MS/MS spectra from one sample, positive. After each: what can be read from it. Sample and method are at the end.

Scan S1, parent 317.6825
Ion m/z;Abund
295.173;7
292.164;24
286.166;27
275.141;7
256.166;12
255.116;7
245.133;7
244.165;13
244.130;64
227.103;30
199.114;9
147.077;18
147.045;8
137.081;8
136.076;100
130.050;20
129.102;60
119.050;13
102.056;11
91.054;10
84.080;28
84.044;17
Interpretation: Fragments with one fitting formula: 102.056 C4H8NO2+, 84.080 C5H10N+, 84.044 C4H6NO+. It comes off at 2.0 min.

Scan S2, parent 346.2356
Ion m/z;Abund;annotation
342.167;4;
328.221;5;C16H30N3O4+ loss of H2O
321.044;5;
256.748;4;
244.162;6;
233.153;16;C15H21O2+
232.126;4;
230.129;4;
227.177;28;C12H23N2O2+
222.119;4;
217.141;4;
215.141;5;
202.896;4;
200.179;7;
199.183;100;
184.148;4;
182.117;6;C10H16NO2+
129.105;5;
120.066;6;C4H10NO3+
110.079;5;
91.057;4;
86.097;59;C5H12N+
Interpretation: Likely formula C16H31N3O5 ([M+H]+, ion C16H32N3O5+). A better scan would help confirm this. (p = 0.75). It comes off at 1.9 min.
Ranked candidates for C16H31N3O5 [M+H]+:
  Ile-Ile-Thr, CCC(C)C(N)C(=O)NC(C(=O)NC(C(=O)O)C(C)O)C(C)CC: 0.10
  Leu-Ile-Thr, CCC(C)C(NC(=O)C(N)CC(C)C)C(=O)NC(C(=O)O)C(C)O: 0.06
  Ile-Leu-Thr, CCC(C)C(N)C(=O)NC(CC(C)C)C(=O)NC(C(=O)O)C(C)O: 0.05
  Leu-Leu-Thr, CC(C)CC(N)C(=O)NC(CC(C)C)C(=O)NC(C(=O)O)C(C)O: 0.04
  other: 0.75

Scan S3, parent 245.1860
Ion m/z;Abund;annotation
219.124;4;
217.141;7;
212.137;3;
199.189;8;
183.040;4;
154.074;8;
154.011;4;
148.097;3;
142.055;5;
136.011;5;
132.095;4;
130.080;6;
129.102;15;C6H13N2O+
120.085;4;
118.067;4;
116.071;3;
111.090;4;C6H11N2+
100.079;3;
91.055;4;C7H7+
86.096;100;C5H12N+
84.083;4;
84.043;4;
Interpretation: Likely formula C12H24N2O3 ([M+H]+, ion C12H25N2O3+). Class: Carboxylic acids and derivatives. (p = 0.89). It comes off at 1.7 min.

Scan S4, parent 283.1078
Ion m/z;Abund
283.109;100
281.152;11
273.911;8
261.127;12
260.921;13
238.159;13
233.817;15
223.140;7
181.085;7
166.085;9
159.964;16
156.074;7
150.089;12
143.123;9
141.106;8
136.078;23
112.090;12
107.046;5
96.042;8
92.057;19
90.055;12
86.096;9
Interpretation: Fragments with one fitting formula: 90.055 C3H8NO2+, 86.096 C5H12N+. It comes off at 1.5 min.

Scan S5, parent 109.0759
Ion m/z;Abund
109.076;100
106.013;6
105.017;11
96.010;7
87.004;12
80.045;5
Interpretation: Ion formula probably C6H9N2+. It comes off at 1.4 min.

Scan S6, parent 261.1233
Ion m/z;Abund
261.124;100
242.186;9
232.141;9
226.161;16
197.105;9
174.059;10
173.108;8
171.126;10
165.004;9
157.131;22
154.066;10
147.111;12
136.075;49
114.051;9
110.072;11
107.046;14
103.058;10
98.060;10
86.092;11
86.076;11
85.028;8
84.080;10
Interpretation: Ion formula probably C14H17N2O3+. It comes off at 1.7 min.

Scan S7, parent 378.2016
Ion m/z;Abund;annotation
341.221;2;
333.073;2;
331.126;1;
315.069;3;
314.992;2;
264.138;3;
263.138;28;C14H19N2O3+
253.095;1;
236.148;7;
235.144;86;C13H19N2O2+
215.140;10;C10H19N2O3+
190.122;3;
138.081;1;
137.079;9;
136.075;100;C8H10NO+
120.078;1;
120.048;2;
119.049;9;C8H7O+
117.070;7;C9H9+
116.070;84;C5H10NO2+
110.072;1;
91.053;6;C7H7+
Interpretation: [M+H]+ of C19H27N3O5; a weak lead is Tyr-Val-Pro, CC(C)C(NC(=O)C(N)Cc1ccc(O)cc1)C(=O)N1CCCC1C(=O)O or something close to it. (p = 0.52). It comes off at 1.7 min.
Ranked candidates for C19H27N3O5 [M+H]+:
  Val-Tyr-Pro, CC(C)C(N)C(=O)NC(Cc1ccc(O)cc1)C(=O)N1CCCC1C(=O)O: 0.27
  Tyr-Val-Pro, CC(C)C(NC(=O)C(N)Cc1ccc(O)cc1)C(=O)N1CCCC1C(=O)O: 0.20
  other: 0.53

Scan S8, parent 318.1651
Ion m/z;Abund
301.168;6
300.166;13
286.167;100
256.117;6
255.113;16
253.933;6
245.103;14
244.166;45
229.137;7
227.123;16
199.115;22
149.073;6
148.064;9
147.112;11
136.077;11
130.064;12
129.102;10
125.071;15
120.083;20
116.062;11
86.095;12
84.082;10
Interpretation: Ion formula probably C13H24N3O6+. This spectrum alone may not be enough to confirm it. It comes off at 1.9 min.

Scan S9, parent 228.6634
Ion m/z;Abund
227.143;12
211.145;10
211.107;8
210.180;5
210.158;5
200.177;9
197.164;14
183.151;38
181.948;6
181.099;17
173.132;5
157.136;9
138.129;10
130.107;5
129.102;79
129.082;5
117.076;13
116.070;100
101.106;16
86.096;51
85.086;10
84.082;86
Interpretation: No confident match or formula. It comes off at 1.9 min.

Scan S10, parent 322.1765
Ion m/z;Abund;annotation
322.179;3;precursor
248.148;3;
247.144;25;C14H19N2O2+ loss of C2H5NO2
224.111;5;
223.109;79;C11H15N2O3+ loss of C5H9NO
220.153;8;
219.149;82;C13H19N2O+
121.085;7;
120.081;100;C8H10N+
Interpretation: [M+H]+ of C16H23N3O4; probably Val-Phe-Gly, CC(C)C(N)C(=O)NC(Cc1ccccc1)C(=O)NCC(=O)O or a near isomer. Class: Polypeptides. (p = 0.79). It comes off at 1.4 min.
Ranked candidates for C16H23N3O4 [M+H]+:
  Val-Phe-Gly, CC(C)C(N)C(=O)NC(Cc1ccccc1)C(=O)NCC(=O)O: 0.79
  other: 0.21

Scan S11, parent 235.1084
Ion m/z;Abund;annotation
235.107;77;precursor
222.077;6;
208.111;8;
207.112;41;C11H15N2O2+ loss of CO
189.103;13;C11H13N2O+ loss of CH2O2
186.016;6;
179.127;12;
179.051;6;
171.053;6;C10H7N2O+ loss of C2H8O2
163.093;8;
162.093;18;
156.076;13;
148.072;6;
147.088;6;
144.085;6;
144.049;7;
133.080;9;
121.084;18;
120.080;100;C8H10N+
114.041;13;
105.068;6;C8H9+
103.050;11;C3H7N2O2+
Interpretation: [M+H]+ of C12H14N2O3; a weak lead is CYCLO(-PHE-SER), O=C1NC(Cc2ccccc2)C(=O)NC1CO or something close to it. (p = 0.69). It comes off at 1.4 min.
Ranked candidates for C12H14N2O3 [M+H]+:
  CYCLO(-PHE-SER), O=C1NC(Cc2ccccc2)C(=O)NC1CO: 0.69
  other: 0.31

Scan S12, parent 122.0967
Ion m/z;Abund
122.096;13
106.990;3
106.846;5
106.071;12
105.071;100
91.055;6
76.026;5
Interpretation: Ion formula probably C8H12N+. A better scan would help confirm this. It comes off at 2.0 min.

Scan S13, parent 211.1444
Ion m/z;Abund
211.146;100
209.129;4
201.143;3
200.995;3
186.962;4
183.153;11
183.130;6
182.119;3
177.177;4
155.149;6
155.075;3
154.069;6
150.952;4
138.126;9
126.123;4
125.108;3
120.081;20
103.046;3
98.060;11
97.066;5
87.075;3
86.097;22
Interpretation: [M+H]+ of C11H18N2O2; a weak lead is Cyclo(proline-leucine), CC(C)CC1NC(=O)C2CCCN2C1=O or something close to it. It comes off at 1.5 min.

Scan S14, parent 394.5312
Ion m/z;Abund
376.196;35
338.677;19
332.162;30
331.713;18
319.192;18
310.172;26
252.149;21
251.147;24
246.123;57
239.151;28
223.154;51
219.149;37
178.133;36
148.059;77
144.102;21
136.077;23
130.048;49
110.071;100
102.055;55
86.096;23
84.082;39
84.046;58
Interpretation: Fragments with one fitting formula: 102.055 C4H8NO2+, 86.096 C5H12N+, 84.082 C5H10N+, 84.046 C4H6NO+. It comes off at 1.6 min.

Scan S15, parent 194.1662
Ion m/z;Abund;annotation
194.166;62;precursor
178.145;12;
177.139;100;C11H17N2+ loss of NH3
177.098;5;
160.098;4;
152.016;6;
150.990;4;
149.113;6;
148.098;6;
148.052;5;
139.090;8;
136.110;4;
135.097;8;
133.082;4;
129.957;6;
129.109;4;
124.094;5;
122.082;35;
121.080;9;
107.056;5;
98.060;5;
81.047;4;
Interpretation: Likely formula C11H19N3 ([M+H]+, ion C11H20N3+). A better scan would help confirm this. (p = 0.87). It comes off at 1.5 min.

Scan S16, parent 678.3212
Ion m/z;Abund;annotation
678.323;89;precursor
483.221;16;
483.145;15;C18H23N6O10+
435.197;35;
417.184;13;
407.201;12;
323.117;18;
322.117;41;
321.090;9;
305.110;12;
305.037;28;
304.104;71;
294.119;14;
259.085;9;C17H11N2O+
244.129;39;
236.088;15;
235.083;100;
218.061;11;
217.072;16;
193.072;10;C8H9N4O2+
190.064;42;C14H8N+
189.078;23;
Interpretation: Ion formula probably C29H44N9O10+. (p = 0.84). It comes off at 1.7 min.

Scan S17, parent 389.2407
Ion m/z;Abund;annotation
389.243;21;precursor
354.182;10;
352.085;10;
276.159;13;C16H22NO3+
270.184;100;
242.192;13;
229.153;15;C11H21N2O3+
227.103;9;C10H15N2O4+
219.134;22;C9H19N2O4+
219.117;24;
217.119;15;C9H17N2O4+
195.148;13;C11H19N2O+
172.122;10;
171.115;52;C13H15+
157.100;14;C12H13+
129.103;22;C6H13N2O+
120.066;12;C4H10NO3+
116.069;23;C5H10NO2+
102.057;11;
86.097;50;C5H12N+
86.079;10;
84.084;15;
Interpretation: Likely formula C17H32N4O6 ([M+H]+, ion C17H33N4O6+). A better scan would help confirm this. (p = 0.93). It comes off at 1.8 min.

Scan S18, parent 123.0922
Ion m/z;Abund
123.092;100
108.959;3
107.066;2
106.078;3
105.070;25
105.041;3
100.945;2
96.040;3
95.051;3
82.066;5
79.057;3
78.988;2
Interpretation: Ion formula probably C7H11N2+. It comes off at 1.8 min.

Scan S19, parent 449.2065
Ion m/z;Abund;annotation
449.207;12;precursor
431.199;5;C18H31N4O6S+ loss of H2O
387.173;8;
361.195;6;C16H29N2O7+ loss of C2H4N2S
348.161;6;
334.143;10;C13H24N3O5S+
316.133;84;C13H22N3O4S+
248.111;21;
247.111;100;C10H19N2O3S+
244.123;6;
204.106;6;
203.103;74;C8H15N2O4+
191.093;6;
185.093;75;C8H13N2O3+
175.109;38;C7H15N2O3+
173.092;18;C7H13N2O3+
157.100;8;C12H13+
141.064;6;C6H9N2O2+
130.087;25;C6H12NO2+
116.071;57;C5H10NO2+
112.077;6;C6H10NO+
104.052;96;C4H10NS+
Interpretation: [M+H]+ of C18H32N4O7S; probably CSCCC(NC(=O)C(NC(=O)C(N)C(C)O)C(C)O)C(=O)N1CCCC1C(=O)O or a near isomer. (p = 0.77). It comes off at 1.8 min.
Ranked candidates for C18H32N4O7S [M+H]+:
  CSCCC(NC(=O)C(NC(=O)C(N)C(C)O)C(C)O)C(=O)N1CCCC1C(=O)O: 0.77
  other: 0.23

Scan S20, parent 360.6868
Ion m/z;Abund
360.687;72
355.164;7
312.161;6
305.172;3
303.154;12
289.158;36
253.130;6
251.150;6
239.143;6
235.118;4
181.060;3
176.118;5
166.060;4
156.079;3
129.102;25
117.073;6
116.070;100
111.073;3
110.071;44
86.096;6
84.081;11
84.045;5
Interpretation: Fragments with one fitting formula: 116.070 C5H10NO2+, 86.096 C5H12N+, 84.081 C5H10N+, 84.045 C4H6NO+. It comes off at 1.7 min.

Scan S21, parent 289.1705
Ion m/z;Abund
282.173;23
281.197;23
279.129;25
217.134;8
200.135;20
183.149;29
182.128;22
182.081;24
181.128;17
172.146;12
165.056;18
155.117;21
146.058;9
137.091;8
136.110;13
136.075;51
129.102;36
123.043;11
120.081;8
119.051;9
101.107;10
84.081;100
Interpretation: Fragments with one fitting formula: 101.107 C5H13N2+, 84.081 C5H10N+. It comes off at 1.7 min.

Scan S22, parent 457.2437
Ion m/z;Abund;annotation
361.188;3;
360.688;8;
289.166;2;
262.126;16;
261.122;100;C14H17N2O3+
261.071;2;
233.127;4;C13H17N2O2+
226.119;1;
198.131;9;
197.128;66;C10H17N2O2+
169.131;4;
155.079;4;
154.073;8;
153.063;2;
147.041;2;
136.075;19;C8H10NO+
129.100;2;
124.113;3;
119.048;3;
116.071;2;
113.072;2;
107.050;6;C7H7O+
Interpretation: [M+H]+ of C24H32N4O5; a weak lead is Mabetailiamide, CC(C)C1NC(=O)C2CCCN2C(=O)C(Cc2ccc(O)cc2)NC(=O)C2CCCN2C1=O or something close to it. (p = 0.59). It comes off at 1.6 min.
Ranked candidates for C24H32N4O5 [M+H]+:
  Mabetailiamide, CC(C)C1NC(=O)C2CCCN2C(=O)C(Cc2ccc(O)cc2)NC(=O)C2CCCN2C1=O: 0.59
  other: 0.41

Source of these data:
Study organism: Escherichia coli
Acquired on: maXis 4G
Extract: solid-phase extraction, methanol eluate
Material: culture supernatant
Medium: tryptic soy broth
Data set: AMG Bloom Attack
Repository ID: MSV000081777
